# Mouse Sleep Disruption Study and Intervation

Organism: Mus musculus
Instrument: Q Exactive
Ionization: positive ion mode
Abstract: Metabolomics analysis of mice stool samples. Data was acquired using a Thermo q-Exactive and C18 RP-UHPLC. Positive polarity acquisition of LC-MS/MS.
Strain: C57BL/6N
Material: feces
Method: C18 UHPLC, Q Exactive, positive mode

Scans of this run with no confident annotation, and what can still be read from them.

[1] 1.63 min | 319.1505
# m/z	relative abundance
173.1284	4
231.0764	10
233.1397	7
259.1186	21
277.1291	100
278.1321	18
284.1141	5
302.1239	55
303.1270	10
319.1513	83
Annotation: Ion formula probably C14H19N6O3+.
Annotated peaks: 319.1513 = C14H19N6O3+ (precursor) | 302.1239 = C14H16N5O3+ (loss of NH3) | 284.1141 = C14H14N5O2+ (loss of H2O + NH3) | 277.1291 = C13H17N4O3+ (loss of CH2N2) | 259.1186 = C13H15N4O2+ (loss of CH4N2O) | 233.1397 = C12H17N4O+ (loss of C2H2N2O2) | 231.0764 = C12H11N2O3+ (loss of C2H8N4)

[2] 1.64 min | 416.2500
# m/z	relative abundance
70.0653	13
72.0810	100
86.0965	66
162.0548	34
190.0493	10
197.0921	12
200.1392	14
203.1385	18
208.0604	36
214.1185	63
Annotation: Ion formula probably C18H34N5O6+.
Annotated peaks: 214.1185 = C9H16N3O3+ | 208.0604 = C10H10NO4+ | 203.1385 = C9H19N2O3+ | 200.1392 = C9H18N3O2+ | 197.0921 = C9H13N2O3+ | 190.0493 = C10H8NO3+ | 162.0548 = C9H8NO2+ | 86.0965 = C5H12N+ | 72.0810 = C4H10N+ | 70.0653 = C4H8N+

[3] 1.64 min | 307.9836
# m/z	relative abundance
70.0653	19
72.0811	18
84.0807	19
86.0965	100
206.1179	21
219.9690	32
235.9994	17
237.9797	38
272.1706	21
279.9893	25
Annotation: Reads as iron adduct ion (FeC11H10NO6+).

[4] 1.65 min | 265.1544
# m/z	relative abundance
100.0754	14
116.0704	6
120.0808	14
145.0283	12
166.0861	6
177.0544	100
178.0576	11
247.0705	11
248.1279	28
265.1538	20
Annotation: Tentatively 2-(5-aminopentanoylamino)-3-phenylpropanoic acid, NCCCCC(=O)NC(Cc1ccccc1)C(=O)O (C14H20N2O3, [M+H]+).
Structure candidates for C14H20N2O3 [M+H]+, most likely first: 0.55 2-(5-aminopentanoylamino)-3-phenylpropanoic acid, NCCCCC(=O)NC(Cc1ccccc1)C(=O)O | 0.45 other
Annotated peaks: 265.1538 = C14H21N2O3+ (precursor) | 248.1279 = C14H18NO3+ (loss of NH3) | 177.0544 = C10H9O3+ (loss of C4H12N2) | 166.0861 = C9H12NO2+ (loss of C5H9NO) | 145.0283 = C9H5O2+ (loss of C5H16N2O) | 120.0808 = C8H10N+ (loss of C6H11NO3) | 116.0704 = C5H10NO2+ (loss of C9H11NO) | 100.0754 = C5H10NO+ (loss of C9H11NO2)

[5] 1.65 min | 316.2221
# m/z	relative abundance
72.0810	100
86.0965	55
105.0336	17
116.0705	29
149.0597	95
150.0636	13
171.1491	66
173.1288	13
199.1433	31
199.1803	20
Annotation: Tentatively CC(C)C(N)C(=O)NC(C(=O)NC(C(=O)O)C(C)C)C(C)C or a related isomer (C15H29N3O4, [M+H]+).
Structure candidates for C15H29N3O4 [M+H]+, most likely first: 0.67 CC(C)C(N)C(=O)NC(C(=O)NC(C(=O)O)C(C)C)C(C)C | 0.33 other
Annotated peaks: 199.1803 = C11H23N2O+ (loss of C4H7NO3) | 199.1433 = C10H19N2O2+ (loss of C5H11NO2) | 173.1288 = C8H17N2O2+ (loss of C7H13NO2) | 171.1491 = C9H19N2O+ (loss of C6H11NO3) | 149.0597 = C9H9O2+ (loss of C6H21N3O2) | 116.0705 = C5H10NO2+ | 105.0336 = C7H5O+ | 86.0965 = C5H12N+ | 72.0810 = C4H10N+

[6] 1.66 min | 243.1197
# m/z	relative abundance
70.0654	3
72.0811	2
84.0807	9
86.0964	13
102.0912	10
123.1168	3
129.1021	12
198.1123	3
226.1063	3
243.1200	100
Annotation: By mass alone: 86.0964 C5H12N+, 84.0807 C5H10N+. Often a marker: 86.0964 (leucine or isoleucine immonium), 84.0807 (lysine or pipecolate immonium); isomers are possible.

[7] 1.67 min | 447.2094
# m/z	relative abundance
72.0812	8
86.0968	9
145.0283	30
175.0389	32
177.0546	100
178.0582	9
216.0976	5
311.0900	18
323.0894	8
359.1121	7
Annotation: Ion formula probably C18H31N4O9+. This scan alone may not settle the call.
Annotated peaks: 216.0976 = C8H14N3O4+ | 177.0546 = C10H9O3+ | 175.0389 = C10H7O3+ | 145.0283 = C9H5O2+ | 86.0968 = C5H12N+ | 72.0812 = C4H10N+

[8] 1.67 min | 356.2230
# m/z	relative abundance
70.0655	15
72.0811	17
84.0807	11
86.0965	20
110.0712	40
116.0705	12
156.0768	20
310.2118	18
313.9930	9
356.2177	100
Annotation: By mass alone: 116.0705 C5H10NO2+, 110.0712 C5H8N3+, 86.0965 C5H12N+, 84.0807 C5H10N+, 72.0811 C4H10N+, 70.0655 C4H8N+. Often a marker: 110.0712 (histidine immonium), 86.0965 (leucine or isoleucine immonium), 84.0807 (lysine or pipecolate immonium); isomers are possible.
